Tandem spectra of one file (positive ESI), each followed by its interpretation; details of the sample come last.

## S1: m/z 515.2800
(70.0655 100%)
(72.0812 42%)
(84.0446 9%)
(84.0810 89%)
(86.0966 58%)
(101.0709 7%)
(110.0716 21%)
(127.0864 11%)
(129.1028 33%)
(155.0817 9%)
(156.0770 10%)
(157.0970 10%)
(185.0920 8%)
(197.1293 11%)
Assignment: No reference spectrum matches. Formula: undetermined. Low-mass fragments fit 157.0970 C7H13N2O2+, 156.0770 C6H10N3O2+, 155.0817 C7H11N2O2+, 127.0864 C6H11N2O+, 110.0716 C5H8N3+, 101.0709 C4H9N2O+, 86.0966 C5H12N+, 84.0810 C5H10N+, 84.0446 C4H6NO+, 72.0812 C4H10N+, 70.0655 C4H8N+. Commonly read as 110.0716 (histidine immonium), 86.0966 (leucine or isoleucine immonium), 84.0810 (lysine or pipecolate immonium), though other structures fit. RT = 1.6 min

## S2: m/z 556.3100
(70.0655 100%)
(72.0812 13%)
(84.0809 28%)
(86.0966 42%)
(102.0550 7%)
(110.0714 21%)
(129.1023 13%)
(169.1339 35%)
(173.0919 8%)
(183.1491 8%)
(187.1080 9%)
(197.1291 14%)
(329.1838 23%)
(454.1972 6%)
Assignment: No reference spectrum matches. Formula: undetermined. Low-mass fragments fit 173.0919 C7H13N2O3+, 169.1339 C9H17N2O+, 110.0714 C5H8N3+, 102.0550 C4H8NO2+, 86.0966 C5H12N+, 84.0809 C5H10N+, 72.0812 C4H10N+, 70.0655 C4H8N+. Commonly read as 110.0714 (histidine immonium), 86.0966 (leucine or isoleucine immonium), 84.0809 (lysine or pipecolate immonium), though other structures fit. RT = 1.8 min

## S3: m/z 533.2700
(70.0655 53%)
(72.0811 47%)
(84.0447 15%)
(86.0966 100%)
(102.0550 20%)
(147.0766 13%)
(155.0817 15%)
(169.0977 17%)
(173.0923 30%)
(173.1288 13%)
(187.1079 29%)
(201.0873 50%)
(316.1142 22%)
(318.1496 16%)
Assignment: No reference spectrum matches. Formula: undetermined. Low-mass fragments fit 173.1288 C8H17N2O2+, 173.0923 C7H13N2O3+, 169.0977 C8H13N2O2+, 155.0817 C7H11N2O2+, 147.0766 C5H11N2O3+, 102.0550 C4H8NO2+, 86.0966 C5H12N+, 84.0447 C4H6NO+, 72.0811 C4H10N+, 70.0655 C4H8N+. Commonly read as 86.0966 (leucine or isoleucine immonium), 70.0655 (proline immonium), though other structures fit. RT = 1.5 min

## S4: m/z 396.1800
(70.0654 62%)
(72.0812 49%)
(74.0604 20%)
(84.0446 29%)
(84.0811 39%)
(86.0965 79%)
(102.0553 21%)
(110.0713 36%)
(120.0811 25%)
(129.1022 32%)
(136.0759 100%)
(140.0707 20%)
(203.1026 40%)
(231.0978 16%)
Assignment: Ion formula probably C15H30N3O7S+. Another ion of the same compound would help confirm this. Estimated probability 0.77. RT = 1.8 min.
Peak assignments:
70.0654 C4H8N+
72.0812 C4H10N+
74.0604 C3H8NO+
84.0446 C4H6NO+
84.0811 C5H10N+
86.0965 C5H12N+
102.0553 C4H8NO2+
110.0713 C5H8N3+
120.0811 C8H10N+
136.0759 C8H10NO+
140.0707 C7H10NO2+
203.1026 C8H15N2O4+
231.0978 C9H15N2O5+

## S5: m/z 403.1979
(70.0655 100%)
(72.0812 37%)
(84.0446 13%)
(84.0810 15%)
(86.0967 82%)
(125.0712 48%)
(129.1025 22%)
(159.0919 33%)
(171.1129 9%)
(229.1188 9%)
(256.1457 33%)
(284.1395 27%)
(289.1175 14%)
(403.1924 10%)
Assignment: [M+H]+ of C20H26N4O5; probably CC(O)C(NC(=O)C(Cc1c[nH]c2ccccc12)NC(=O)C1CCCN1)C(=O)O or a near isomer. Likely class: Carboxylic acids and derivatives. Estimated probability 0.74. RT = 1.8 min.
Peak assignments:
70.0655 C4H8N+
72.0812 C4H10N+
84.0446 C4H6NO+
84.0810 C5H10N+
86.0967 C5H12N+
125.0712 C6H9N2O+
159.0919 C10H11N2+
171.1129 C8H15N2O2+
229.1188 C10H17N2O4+
284.1395 C16H18N3O2+
289.1175 C15H17N2O4+
Ranked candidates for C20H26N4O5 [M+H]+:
CC(O)C(NC(=O)C(Cc1c[nH]c2ccccc12)NC(=O)C1CCCN1)C(=O)O (0.74)
none of these (0.26)

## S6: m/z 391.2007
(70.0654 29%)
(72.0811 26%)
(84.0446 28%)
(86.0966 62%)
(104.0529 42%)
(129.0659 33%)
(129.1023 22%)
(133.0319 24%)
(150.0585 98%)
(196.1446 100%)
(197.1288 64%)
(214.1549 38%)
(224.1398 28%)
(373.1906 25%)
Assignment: Tentatively Gln-Leu-Met, CSCCC(NC(=O)C(CC(C)C)NC(=O)C(N)CCC(N)=O)C(=O)O or a related isomer (C16H30N4O5S, [M+H]+). Likely class: Polypeptides. Estimated probability 0.52. RT = 1.6 min.
Peak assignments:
70.0654 C4H8N+
72.0811 C4H10N+
84.0446 C4H6NO+
86.0966 C5H12N+
104.0529 C4H10NS+
129.0659 C5H9N2O2+
133.0319 C5H9O2S+
150.0585 C5H12NO2S+
196.1446 C10H18N3O+
197.1288 C10H17N2O2+
214.1549 C10H20N3O2+
224.1398 C11H18N3O2+
373.1906 C16H29N4O4S+
Ranked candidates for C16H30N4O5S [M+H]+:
Gln-Leu-Met, CSCCC(NC(=O)C(CC(C)C)NC(=O)C(N)CCC(N)=O)C(=O)O (0.18)
Gln-Ile-Met, CCC(C)C(NC(=O)C(N)CCC(N)=O)C(=O)NC(CCSC)C(=O)O (0.14)
none of these (0.68)

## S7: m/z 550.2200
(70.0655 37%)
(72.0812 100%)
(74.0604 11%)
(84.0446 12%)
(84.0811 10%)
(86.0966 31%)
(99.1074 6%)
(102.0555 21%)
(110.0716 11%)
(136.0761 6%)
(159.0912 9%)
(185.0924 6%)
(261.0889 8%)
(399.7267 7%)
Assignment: Ion formula probably C21H36N5O10S+. A better scan would help confirm this. Estimated probability 0.74. RT = 1.8 min.
Peak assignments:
70.0655 C4H8N+
72.0812 C4H10N+
74.0604 C3H8NO+
84.0446 C4H6NO+
84.0811 C5H10N+
86.0966 C5H12N+
102.0555 C4H8NO2+
110.0716 C5H8N3+
136.0761 C8H10NO+
159.0912 C10H11N2+
185.0924 C8H13N2O3+

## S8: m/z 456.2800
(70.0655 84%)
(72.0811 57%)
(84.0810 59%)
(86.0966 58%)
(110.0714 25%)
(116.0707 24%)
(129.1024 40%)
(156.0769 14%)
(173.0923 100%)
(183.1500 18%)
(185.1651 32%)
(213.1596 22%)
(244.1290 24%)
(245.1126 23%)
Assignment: Ion formula probably C21H38N5O6+. Estimated probability 0.65. RT = 1.6 min.
Peak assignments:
70.0655 C4H8N+
72.0811 C4H10N+
84.0810 C5H10N+
86.0966 C5H12N+
110.0714 C5H8N3+
116.0707 C5H10NO2+
156.0769 C6H10N3O2+
173.0923 C7H13N2O3+
183.1500 C10H19N2O+
185.1651 C10H21N2O+
213.1596 C11H21N2O2+
244.1290 C10H18N3O4+
245.1126 C10H17N2O5+

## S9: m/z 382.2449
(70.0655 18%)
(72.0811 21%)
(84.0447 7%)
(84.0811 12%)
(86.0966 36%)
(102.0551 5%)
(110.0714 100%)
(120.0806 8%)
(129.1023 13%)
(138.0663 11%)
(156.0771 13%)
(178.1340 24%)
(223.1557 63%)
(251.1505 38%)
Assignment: Tentatively CCC(C)C(NC(=O)C(Cc1cnc[nH]1)NC(=O)C(N)CC(C)C)C(=O)O or a related isomer (C18H31N5O4, [M+H]+). Likely class: Polypeptides. Estimated probability 0.52. RT = 1.6 min.
Peak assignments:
70.0655 C4H8N+
72.0811 C4H10N+
84.0447 C4H6NO+
84.0811 C5H10N+
86.0966 C5H12N+
102.0551 C4H8NO2+
110.0714 C5H8N3+
120.0806 C8H10N+
138.0663 C6H8N3O+
156.0771 C6H10N3O2+
178.1340 C10H16N3+
223.1557 C11H19N4O+
251.1505 C12H19N4O2+

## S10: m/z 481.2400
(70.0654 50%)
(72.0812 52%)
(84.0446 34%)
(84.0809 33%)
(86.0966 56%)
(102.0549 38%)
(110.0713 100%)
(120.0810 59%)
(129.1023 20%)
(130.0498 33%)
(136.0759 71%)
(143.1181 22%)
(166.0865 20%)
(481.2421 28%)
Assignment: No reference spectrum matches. Candidate ion formulas, none certain: C21H33N6O7+ 0.16. Low-mass fragments fit 143.1181 C7H15N2O+, 136.0759 C8H10NO+, 130.0498 C5H8NO3+, 120.0810 C8H10N+, 110.0713 C5H8N3+, 102.0549 C4H8NO2+, 86.0966 C5H12N+, 84.0809 C5H10N+, 84.0446 C4H6NO+, 72.0812 C4H10N+, 70.0654 C4H8N+. Commonly read as 136.0759 (tyrosine immonium), 120.0810 (phenylalanine immonium), 110.0713 (histidine immonium), though other structures fit. RT = 1.6 min

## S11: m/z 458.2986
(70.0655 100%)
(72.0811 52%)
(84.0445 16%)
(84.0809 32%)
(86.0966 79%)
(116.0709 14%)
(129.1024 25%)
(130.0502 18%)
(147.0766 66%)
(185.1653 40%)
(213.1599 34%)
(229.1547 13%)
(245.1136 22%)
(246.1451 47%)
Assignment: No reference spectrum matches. Formula: undetermined. Low-mass fragments fit 147.0766 C5H11N2O3+, 130.0502 C5H8NO3+, 116.0709 C5H10NO2+, 86.0966 C5H12N+, 84.0809 C5H10N+, 84.0445 C4H6NO+, 72.0811 C4H10N+, 70.0655 C4H8N+. Commonly read as 84.0809 (lysine or pipecolate immonium), 84.0445 (glutamate or glutamine fragment), 70.0655 (proline immonium), though other structures fit. RT = 1.5 min

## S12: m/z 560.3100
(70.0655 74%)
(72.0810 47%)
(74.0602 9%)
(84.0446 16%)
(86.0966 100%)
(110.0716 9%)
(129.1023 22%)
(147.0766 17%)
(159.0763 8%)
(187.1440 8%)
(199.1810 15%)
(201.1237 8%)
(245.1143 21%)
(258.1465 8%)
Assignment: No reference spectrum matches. Formula: undetermined. Low-mass fragments fit 159.0763 C6H11N2O3+, 147.0766 C5H11N2O3+, 110.0716 C5H8N3+, 86.0966 C5H12N+, 84.0446 C4H6NO+, 74.0602 C3H8NO+, 72.0810 C4H10N+, 70.0655 C4H8N+. Commonly read as 86.0966 (leucine or isoleucine immonium), 84.0446 (glutamate or glutamine fragment), 70.0655 (proline immonium), though other structures fit. RT = 1.6 min

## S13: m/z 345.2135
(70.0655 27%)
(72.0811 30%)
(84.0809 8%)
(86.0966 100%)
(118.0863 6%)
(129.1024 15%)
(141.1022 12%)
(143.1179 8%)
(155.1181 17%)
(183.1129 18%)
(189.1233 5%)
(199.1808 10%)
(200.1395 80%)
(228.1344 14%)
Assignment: Tentatively Asn-Ile-Val, CCC(C)C(NC(=O)C(N)CC(N)=O)C(=O)NC(C(=O)O)C(C)C or a related isomer (C15H28N4O5, [M+H]+). Estimated probability 0.52. RT = 1.6 min.
Peak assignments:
70.0655 C4H8N+
72.0811 C4H10N+
84.0809 C5H10N+
86.0966 C5H12N+
118.0863 C5H12NO2+
141.1022 C7H13N2O+
143.1179 C7H15N2O+
155.1181 C8H15N2O+
183.1129 C9H15N2O2+
189.1233 C8H17N2O3+
199.1808 C11H23N2O+
200.1395 C9H18N3O2+
228.1344 C10H18N3O3+
Ranked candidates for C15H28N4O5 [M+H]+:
Asn-Ile-Val, CCC(C)C(NC(=O)C(N)CC(N)=O)C(=O)NC(C(=O)O)C(C)C (0.29)
Asn-Leu-Val, CC(C)CC(NC(=O)C(N)CC(N)=O)C(=O)NC(C(=O)O)C(C)C (0.07)
none of these (0.64)

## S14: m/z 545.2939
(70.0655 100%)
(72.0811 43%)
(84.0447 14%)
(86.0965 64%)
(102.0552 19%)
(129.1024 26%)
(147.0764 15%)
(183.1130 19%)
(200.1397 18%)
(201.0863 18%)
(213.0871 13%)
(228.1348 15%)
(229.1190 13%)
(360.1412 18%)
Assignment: Ion C23H41N6O9+, likely [M+H]+ of C23H40N6O9; structure open. A better scan would help confirm this. Estimated probability 0.73. RT = 1.7 min.
Peak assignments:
70.0655 C4H8N+
72.0811 C4H10N+
84.0447 C4H6NO+
86.0965 C5H12N+
102.0552 C4H8NO2+
147.0764 C5H11N2O3+
183.1130 C9H15N2O2+
200.1397 C9H18N3O2+
201.0863 C8H13N2O4+
213.0871 C9H13N2O4+
228.1348 C10H18N3O3+
360.1412 C14H22N3O8+

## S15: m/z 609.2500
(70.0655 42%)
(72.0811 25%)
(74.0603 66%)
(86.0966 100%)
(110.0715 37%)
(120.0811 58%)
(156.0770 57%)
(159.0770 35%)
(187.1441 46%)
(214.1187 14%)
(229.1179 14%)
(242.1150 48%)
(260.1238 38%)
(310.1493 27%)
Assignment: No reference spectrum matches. Formula: undetermined. Low-mass fragments fit 159.0770 C6H11N2O3+, 156.0770 C6H10N3O2+, 120.0811 C8H10N+, 110.0715 C5H8N3+, 86.0966 C5H12N+, 74.0603 C3H8NO+, 72.0811 C4H10N+, 70.0655 C4H8N+. Commonly read as 120.0811 (phenylalanine immonium), 110.0715 (histidine immonium), 86.0966 (leucine or isoleucine immonium), though other structures fit. RT = 1.8 min

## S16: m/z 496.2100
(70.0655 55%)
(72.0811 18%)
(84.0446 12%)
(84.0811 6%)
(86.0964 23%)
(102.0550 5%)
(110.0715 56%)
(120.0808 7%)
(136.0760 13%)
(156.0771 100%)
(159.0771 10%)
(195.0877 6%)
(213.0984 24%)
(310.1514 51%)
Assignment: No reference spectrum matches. Formula: undetermined. Low-mass fragments fit 159.0771 C6H11N2O3+, 156.0771 C6H10N3O2+, 136.0760 C8H10NO+, 120.0808 C8H10N+, 110.0715 C5H8N3+, 86.0964 C5H12N+, 84.0811 C5H10N+, 84.0446 C4H6NO+, 72.0811 C4H10N+, 70.0655 C4H8N+. Commonly read as 110.0715 (histidine immonium), 86.0964 (leucine or isoleucine immonium), 70.0655 (proline immonium), though other structures fit. RT = 1.7 min

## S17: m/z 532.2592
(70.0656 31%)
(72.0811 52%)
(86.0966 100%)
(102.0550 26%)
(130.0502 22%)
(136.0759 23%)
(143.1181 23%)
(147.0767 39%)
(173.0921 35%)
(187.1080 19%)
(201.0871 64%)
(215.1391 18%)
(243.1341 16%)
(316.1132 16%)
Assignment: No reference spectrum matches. Formula: undetermined. Low-mass fragments fit 173.0921 C7H13N2O3+, 147.0767 C5H11N2O3+, 143.1181 C7H15N2O+, 136.0759 C8H10NO+, 130.0502 C5H8NO3+, 102.0550 C4H8NO2+, 86.0966 C5H12N+, 72.0811 C4H10N+, 70.0656 C4H8N+. Commonly read as 136.0759 (tyrosine immonium), 86.0966 (leucine or isoleucine immonium), 70.0656 (proline immonium), though other structures fit. RT = 1.7 min

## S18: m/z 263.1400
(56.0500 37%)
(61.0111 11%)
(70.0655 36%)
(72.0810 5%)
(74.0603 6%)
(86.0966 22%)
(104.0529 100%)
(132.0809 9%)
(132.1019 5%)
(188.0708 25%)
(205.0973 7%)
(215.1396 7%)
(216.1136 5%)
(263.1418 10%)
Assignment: Ion formula probably C14H19N2O3+. A better scan would help confirm this. Estimated probability 0.83. RT = 1.5 min.
Peak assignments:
56.0500 C3H6N+
70.0655 C4H8N+
72.0810 C4H10N+
74.0603 C3H8NO+
86.0966 C5H12N+
132.0809 C9H10N+
132.1019 C6H14NO2+
188.0708 C11H10NO2+
205.0973 C11H13N2O2+
263.1418 C14H19N2O3+ precursor
Ranked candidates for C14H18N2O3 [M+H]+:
Prolylyphenylalanine, O=C(O)C(Cc1ccccc1)NC(=O)C1CCCN1 (0.16)
none of these (0.84)

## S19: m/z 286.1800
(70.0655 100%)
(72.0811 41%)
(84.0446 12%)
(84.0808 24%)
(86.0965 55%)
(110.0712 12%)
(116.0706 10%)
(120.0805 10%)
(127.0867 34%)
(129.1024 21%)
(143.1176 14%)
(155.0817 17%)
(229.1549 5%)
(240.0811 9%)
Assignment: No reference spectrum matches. Candidate ion formulas, none certain: C18H24NO2+ 0.52. The first would be C18H23NO2 as [M+H]+. Assuming C18H24NO2+: assigned ions: 120.0805 C8H10N+, 116.0706 C5H10NO2+, 86.0965 C5H12N+, 84.0808 C5H10N+, 84.0446 C4H6NO+, 72.0811 C4H10N+, 70.0655 C4H8N+. RT = 1.6 min

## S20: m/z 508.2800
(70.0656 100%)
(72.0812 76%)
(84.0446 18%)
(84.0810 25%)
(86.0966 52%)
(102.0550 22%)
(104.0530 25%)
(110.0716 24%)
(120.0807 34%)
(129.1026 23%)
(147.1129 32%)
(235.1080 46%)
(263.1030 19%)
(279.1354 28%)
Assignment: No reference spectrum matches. Candidate ion formulas, none certain: C29H38N3O5+ 0.30. Low-mass fragments fit 147.1129 C6H15N2O2+, 120.0807 C8H10N+, 110.0716 C5H8N3+, 102.0550 C4H8NO2+, 86.0966 C5H12N+, 84.0810 C5H10N+, 84.0446 C4H6NO+, 72.0812 C4H10N+, 70.0656 C4H8N+. Commonly read as 120.0807 (phenylalanine immonium), 110.0716 (histidine immonium), 86.0966 (leucine or isoleucine immonium), though other structures fit. RT = 1.8 min

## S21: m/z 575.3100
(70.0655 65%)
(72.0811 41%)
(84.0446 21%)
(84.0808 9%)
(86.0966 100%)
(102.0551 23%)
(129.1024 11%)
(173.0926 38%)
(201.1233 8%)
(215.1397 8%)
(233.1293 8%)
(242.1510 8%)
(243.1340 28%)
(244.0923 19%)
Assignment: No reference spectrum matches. Formula: undetermined. Low-mass fragments fit 173.0926 C7H13N2O3+, 102.0551 C4H8NO2+, 86.0966 C5H12N+, 84.0808 C5H10N+, 84.0446 C4H6NO+, 72.0811 C4H10N+, 70.0655 C4H8N+. Commonly read as 86.0966 (leucine or isoleucine immonium), 84.0446 (glutamate or glutamine fragment), 70.0655 (proline immonium), though other structures fit. RT = 1.7 min

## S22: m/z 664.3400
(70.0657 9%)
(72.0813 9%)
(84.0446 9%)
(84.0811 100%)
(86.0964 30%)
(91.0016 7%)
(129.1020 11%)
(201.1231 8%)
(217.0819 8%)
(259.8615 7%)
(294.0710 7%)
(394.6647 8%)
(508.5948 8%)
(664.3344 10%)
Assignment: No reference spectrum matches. Formula: undetermined. Low-mass fragments fit 86.0964 C5H12N+, 84.0811 C5H10N+, 84.0446 C4H6NO+, 72.0813 C4H10N+, 70.0657 C4H8N+. Commonly read as 86.0964 (leucine or isoleucine immonium), 84.0811 (lysine or pipecolate immonium), though other structures fit. RT = 1.7 min

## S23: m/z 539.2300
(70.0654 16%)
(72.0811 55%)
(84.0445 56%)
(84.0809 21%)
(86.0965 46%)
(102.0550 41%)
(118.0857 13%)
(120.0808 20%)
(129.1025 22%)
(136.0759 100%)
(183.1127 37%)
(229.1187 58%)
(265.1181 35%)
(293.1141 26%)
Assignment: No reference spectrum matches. Formula: undetermined. Low-mass fragments fit 136.0759 C8H10NO+, 120.0808 C8H10N+, 102.0550 C4H8NO2+, 86.0965 C5H12N+, 84.0809 C5H10N+, 84.0445 C4H6NO+, 72.0811 C4H10N+, 70.0654 C4H8N+. Commonly read as 136.0759 (tyrosine immonium), 120.0808 (phenylalanine immonium), 86.0965 (leucine or isoleucine immonium), though other structures fit. RT = 1.6 min

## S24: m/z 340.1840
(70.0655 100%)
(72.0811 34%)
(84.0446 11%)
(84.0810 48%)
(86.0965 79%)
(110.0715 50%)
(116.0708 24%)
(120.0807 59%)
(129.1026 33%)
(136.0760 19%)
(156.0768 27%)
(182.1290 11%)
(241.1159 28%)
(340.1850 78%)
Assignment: Ion C14H27N3NaO5+, likely [M+Na]+ of C14H27N3O5; structure open. Estimated probability 0.73. RT = 1.7 min.
Peak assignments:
70.0655 C4H8N+
72.0811 C4H10N+
84.0446 C4H6NO+
84.0810 C5H10N+
86.0965 C5H12N+
110.0715 C5H8N3+
116.0708 C5H10NO2+
120.0807 C8H10N+
136.0760 C8H10NO+
156.0768 C6H10N3O2+
182.1290 C9H16N3O+
241.1159 C9H18N2NaO4+
340.1850 C14H27N3NaO5+ precursor

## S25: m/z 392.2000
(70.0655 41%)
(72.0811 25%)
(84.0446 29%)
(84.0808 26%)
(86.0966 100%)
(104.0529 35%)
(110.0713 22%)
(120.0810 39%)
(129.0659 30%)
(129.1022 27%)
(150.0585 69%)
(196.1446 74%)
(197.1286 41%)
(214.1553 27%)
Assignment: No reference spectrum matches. Candidate ion formulas, none certain: C20H30N3O3S+ 0.48. Low-mass fragments fit 129.0659 C5H9N2O2+, 120.0810 C8H10N+, 110.0713 C5H8N3+, 86.0966 C5H12N+, 84.0808 C5H10N+, 84.0446 C4H6NO+, 72.0811 C4H10N+, 70.0655 C4H8N+. Commonly read as 120.0810 (phenylalanine immonium), 110.0713 (histidine immonium), 86.0966 (leucine or isoleucine immonium), though other structures fit. RT = 1.6 min

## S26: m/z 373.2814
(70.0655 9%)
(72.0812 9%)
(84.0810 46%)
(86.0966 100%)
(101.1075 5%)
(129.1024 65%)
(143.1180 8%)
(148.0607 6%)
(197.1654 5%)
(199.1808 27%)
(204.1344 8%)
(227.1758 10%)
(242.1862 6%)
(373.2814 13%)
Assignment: Tentatively Lys-Ile-Leu, CCC(C)C(NC(=O)C(N)CCCCN)C(=O)NC(CC(C)C)C(=O)O or a related isomer (C18H36N4O4, [M+H]+). Likely class: Polypeptides. Estimated probability 0.52. RT = 1.8 min.
Peak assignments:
70.0655 C4H8N+
72.0812 C4H10N+
84.0810 C5H10N+
86.0966 C5H12N+
101.1075 C5H13N2+
143.1180 C7H15N2O+
148.0607 C5H10NO4+
197.1654 C11H21N2O+
199.1808 C11H23N2O+
204.1344 C8H18N3O3+
227.1758 C12H23N2O2+
242.1862 C12H24N3O2+
373.2814 C18H37N4O4+ precursor

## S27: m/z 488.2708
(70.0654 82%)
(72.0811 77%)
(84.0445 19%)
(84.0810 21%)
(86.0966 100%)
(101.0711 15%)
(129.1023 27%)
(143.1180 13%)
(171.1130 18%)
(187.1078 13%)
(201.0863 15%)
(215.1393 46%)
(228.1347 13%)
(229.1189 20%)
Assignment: Ion formula probably C21H38N5O8+. Estimated probability 0.68. RT = 1.6 min.
Peak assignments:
70.0654 C4H8N+
72.0811 C4H10N+
84.0445 C4H6NO+
84.0810 C5H10N+
86.0966 C5H12N+
101.0711 C4H9N2O+
143.1180 C7H15N2O+
171.1130 C8H15N2O2+
187.1078 C8H15N2O3+
201.0863 C8H13N2O4+
215.1393 C10H19N2O3+
228.1347 C10H18N3O3+
229.1189 C10H17N2O4+

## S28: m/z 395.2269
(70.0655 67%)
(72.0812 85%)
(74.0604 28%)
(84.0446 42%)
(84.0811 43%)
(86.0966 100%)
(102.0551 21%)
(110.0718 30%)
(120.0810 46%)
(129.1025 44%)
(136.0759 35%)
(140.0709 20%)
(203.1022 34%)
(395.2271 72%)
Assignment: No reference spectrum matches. Formula: undetermined. Low-mass fragments fit 140.0709 C7H10NO2+, 136.0759 C8H10NO+, 120.0810 C8H10N+, 102.0551 C4H8NO2+, 86.0966 C5H12N+, 84.0811 C5H10N+, 84.0446 C4H6NO+, 74.0604 C3H8NO+, 72.0812 C4H10N+, 70.0655 C4H8N+. Commonly read as 136.0759 (tyrosine immonium), 120.0810 (phenylalanine immonium), 86.0966 (leucine or isoleucine immonium), though other structures fit. RT = 1.7 min

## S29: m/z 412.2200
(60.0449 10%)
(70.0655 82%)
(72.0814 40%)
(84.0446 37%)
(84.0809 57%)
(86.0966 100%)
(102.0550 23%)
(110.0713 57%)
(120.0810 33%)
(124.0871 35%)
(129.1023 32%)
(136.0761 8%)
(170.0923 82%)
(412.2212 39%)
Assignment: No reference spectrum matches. Formula: undetermined. Low-mass fragments fit 170.0923 C7H12N3O2+, 136.0761 C8H10NO+, 124.0871 C6H10N3+, 120.0810 C8H10N+, 110.0713 C5H8N3+, 102.0550 C4H8NO2+, 86.0966 C5H12N+, 84.0809 C5H10N+, 84.0446 C4H6NO+, 72.0814 C4H10N+, 70.0655 C4H8N+, 60.0449 C2H6NO+. Commonly read as 120.0810 (phenylalanine immonium), 110.0713 (histidine immonium), 86.0966 (leucine or isoleucine immonium), though other structures fit. RT = 1.5 min

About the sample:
Sample origin: Mus musculus
Instrument: Q Exactive
This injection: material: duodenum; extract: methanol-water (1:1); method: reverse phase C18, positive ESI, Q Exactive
Title: ABX 3D Mouse Plates 1-16
Tags: 3DMouse
MassIVE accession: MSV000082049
